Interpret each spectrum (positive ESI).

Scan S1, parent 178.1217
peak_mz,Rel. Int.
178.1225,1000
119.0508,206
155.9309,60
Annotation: The ion is C11H16NO+. A better scan would help confirm this. Observed at 686 s.

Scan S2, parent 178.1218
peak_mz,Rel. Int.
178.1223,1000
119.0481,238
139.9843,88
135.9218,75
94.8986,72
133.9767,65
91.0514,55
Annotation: The ion is C11H16NO+. Observed at 687 s.

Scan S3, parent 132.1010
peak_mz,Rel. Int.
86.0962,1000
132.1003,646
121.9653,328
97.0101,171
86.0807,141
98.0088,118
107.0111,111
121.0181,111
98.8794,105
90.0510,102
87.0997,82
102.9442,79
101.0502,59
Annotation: Likely formula C6H13NO2 ([M+H]+, ion C6H14NO2+). Observed at 688 s.

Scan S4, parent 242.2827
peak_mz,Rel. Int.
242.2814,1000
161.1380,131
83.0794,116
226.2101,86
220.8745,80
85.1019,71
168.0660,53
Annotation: Tentative composition C16H36N+. A better scan would help confirm this. Observed at 689 s.

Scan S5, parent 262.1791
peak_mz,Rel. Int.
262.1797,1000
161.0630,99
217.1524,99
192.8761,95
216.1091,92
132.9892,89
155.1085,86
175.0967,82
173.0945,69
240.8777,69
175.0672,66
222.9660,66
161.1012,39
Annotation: Tentative composition C16H24NO2+. A better scan would help confirm this. Observed at 689 s.

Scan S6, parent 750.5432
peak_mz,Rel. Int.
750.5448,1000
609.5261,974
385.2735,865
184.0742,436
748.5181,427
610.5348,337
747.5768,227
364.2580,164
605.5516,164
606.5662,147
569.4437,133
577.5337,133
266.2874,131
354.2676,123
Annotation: Tentative composition C43H77NO7P+. Observed at 693 s.

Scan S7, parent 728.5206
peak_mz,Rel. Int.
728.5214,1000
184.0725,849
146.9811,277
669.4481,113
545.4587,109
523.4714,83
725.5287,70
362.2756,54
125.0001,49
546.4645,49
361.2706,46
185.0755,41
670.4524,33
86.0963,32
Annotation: Tentative composition C38H76NNaO8P+. Confidence 0.71. Observed at 694 s.
Annotated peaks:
  728.5214: C38H76NNaO8P+ precursor
  523.4714: C33H63O4+
  146.9811: C2H5NaO4P+

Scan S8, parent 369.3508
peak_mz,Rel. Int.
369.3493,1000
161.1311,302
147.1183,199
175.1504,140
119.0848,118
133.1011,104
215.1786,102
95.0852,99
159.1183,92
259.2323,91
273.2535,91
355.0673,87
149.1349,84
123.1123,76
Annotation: The ion is C27H45+. Observed at 694 s.

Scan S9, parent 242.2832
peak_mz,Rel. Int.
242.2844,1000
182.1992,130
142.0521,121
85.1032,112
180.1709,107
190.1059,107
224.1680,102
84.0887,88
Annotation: Tentative composition C16H36N+. Observed at 694 s.

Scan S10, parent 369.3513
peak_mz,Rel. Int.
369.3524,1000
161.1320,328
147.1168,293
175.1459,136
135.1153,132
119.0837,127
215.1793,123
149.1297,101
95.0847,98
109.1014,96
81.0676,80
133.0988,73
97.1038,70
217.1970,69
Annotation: [M+H-H2O]+ of C27H46O; a weak lead is Cholesterol, CC(C)CCCC(C)C1CCC2C3CC=C4CC(O)CCC4(C)C3CCC12C or something close to it. Confidence 0.58. Observed at 695 s.
Possible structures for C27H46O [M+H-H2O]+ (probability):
  Cholesterol, CC(C)CCCC(C)C1CCC2C3CC=C4CC(O)CCC4(C)C3CCC12C, p=29%
  something else, p=71%
Annotated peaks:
  369.3524: C27H45+ precursor
  215.1793: C16H23+
  161.1320: C12H17+
  147.1168: C11H15+
  135.1153: C10H15+
  109.1014: C8H13+
  95.0847: C7H11+

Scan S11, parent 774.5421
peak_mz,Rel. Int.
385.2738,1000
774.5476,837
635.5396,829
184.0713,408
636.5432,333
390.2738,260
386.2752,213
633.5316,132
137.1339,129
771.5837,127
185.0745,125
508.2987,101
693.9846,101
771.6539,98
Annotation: Unassigned. Observed at 696 s.

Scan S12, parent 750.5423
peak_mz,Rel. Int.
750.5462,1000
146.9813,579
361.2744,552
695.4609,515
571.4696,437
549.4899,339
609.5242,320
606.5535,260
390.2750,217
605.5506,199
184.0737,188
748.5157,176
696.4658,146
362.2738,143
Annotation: Precursor loses C2H8NO4P to 609.5242. Observed at 707 s.

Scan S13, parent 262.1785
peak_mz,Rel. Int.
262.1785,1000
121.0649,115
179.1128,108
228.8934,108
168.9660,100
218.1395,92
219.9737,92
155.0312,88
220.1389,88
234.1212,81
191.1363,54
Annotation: Tentative composition C16H24NO2+. A better scan would help confirm this. Observed at 710 s.

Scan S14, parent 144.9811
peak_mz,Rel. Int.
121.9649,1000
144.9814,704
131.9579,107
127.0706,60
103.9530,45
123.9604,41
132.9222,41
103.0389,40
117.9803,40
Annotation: Likely inorganic or metal-containing ion. Confidence 0.80. Observed at 713 s.

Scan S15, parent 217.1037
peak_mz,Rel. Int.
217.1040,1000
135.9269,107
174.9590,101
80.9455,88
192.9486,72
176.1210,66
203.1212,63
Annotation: Likely inorganic or metal-containing ion. A better scan would help confirm this. Confidence 0.71. Observed at 713 s.

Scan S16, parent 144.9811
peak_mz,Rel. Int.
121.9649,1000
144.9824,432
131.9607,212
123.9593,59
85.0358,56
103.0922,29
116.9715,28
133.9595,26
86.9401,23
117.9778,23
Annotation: Likely inorganic or metal-containing ion. Confidence 0.80. Observed at 714 s.

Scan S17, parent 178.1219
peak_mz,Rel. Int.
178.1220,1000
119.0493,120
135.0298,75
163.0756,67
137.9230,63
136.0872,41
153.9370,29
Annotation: Tentative composition C11H16NO+. Observed at 719 s.

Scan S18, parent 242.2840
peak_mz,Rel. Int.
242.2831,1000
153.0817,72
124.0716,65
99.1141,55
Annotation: The ion is C16H36N+. Observed at 720 s.

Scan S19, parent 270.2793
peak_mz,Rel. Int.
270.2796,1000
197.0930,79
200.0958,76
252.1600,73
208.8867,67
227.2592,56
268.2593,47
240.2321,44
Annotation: Tentative composition C17H36NO+. A better scan would help confirm this. Observed at 721 s.

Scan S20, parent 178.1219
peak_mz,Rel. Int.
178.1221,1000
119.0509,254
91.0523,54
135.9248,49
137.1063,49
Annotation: The ion is C11H16NO+. A better scan would help confirm this. Observed at 721 s.

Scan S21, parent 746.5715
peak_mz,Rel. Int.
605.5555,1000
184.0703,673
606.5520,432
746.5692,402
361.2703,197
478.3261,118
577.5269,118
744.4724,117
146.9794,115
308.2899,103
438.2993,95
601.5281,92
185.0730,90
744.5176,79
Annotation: Tentative composition C41H81NO8P+. Observed at 723 s.

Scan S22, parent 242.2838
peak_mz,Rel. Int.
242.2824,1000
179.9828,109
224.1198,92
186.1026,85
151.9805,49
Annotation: The ion is C16H36N+. Observed at 728 s.

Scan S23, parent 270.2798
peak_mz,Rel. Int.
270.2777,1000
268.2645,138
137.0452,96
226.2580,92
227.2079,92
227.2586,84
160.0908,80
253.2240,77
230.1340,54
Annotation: Tentative composition C17H36NO+. A better scan would help confirm this. Observed at 728 s.

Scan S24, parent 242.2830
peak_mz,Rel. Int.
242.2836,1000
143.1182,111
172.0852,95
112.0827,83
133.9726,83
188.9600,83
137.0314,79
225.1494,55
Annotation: Tentative composition C16H36N+. Observed at 729 s.

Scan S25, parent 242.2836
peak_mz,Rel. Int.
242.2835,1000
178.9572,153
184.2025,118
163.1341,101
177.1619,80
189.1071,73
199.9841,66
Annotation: The ion is C16H36N+. Observed at 731 s.

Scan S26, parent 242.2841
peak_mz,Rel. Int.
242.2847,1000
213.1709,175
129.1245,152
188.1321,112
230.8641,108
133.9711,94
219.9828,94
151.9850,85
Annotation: Tentative composition C16H36N+. Observed at 732 s.

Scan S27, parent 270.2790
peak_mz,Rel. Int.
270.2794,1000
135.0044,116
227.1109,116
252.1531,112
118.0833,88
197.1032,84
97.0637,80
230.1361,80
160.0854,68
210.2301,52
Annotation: Tentative composition C17H36NO+. A better scan would help confirm this. Observed at 733 s.

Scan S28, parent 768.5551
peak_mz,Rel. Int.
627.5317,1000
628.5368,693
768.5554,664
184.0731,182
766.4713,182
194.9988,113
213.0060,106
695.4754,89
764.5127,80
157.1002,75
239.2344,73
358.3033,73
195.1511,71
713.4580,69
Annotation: Tentative composition C43H79NO8P+. Confidence 0.88. Observed at 735 s.
Annotated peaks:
  768.5554: C43H79NO8P+ precursor
  628.5368: C37H75NO4P+
  627.5317: C41H71O4+
  184.0731: C5H15NO4P+
  157.1002: C12H13+

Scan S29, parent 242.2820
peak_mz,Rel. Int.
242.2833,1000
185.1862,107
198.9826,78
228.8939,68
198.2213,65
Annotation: Tentative composition C16H36N+. A better scan would help confirm this. Observed at 736 s.

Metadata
Source: Mus musculus
Acquired on: maXis
Data set: CalTech murine model autism study
MassIVE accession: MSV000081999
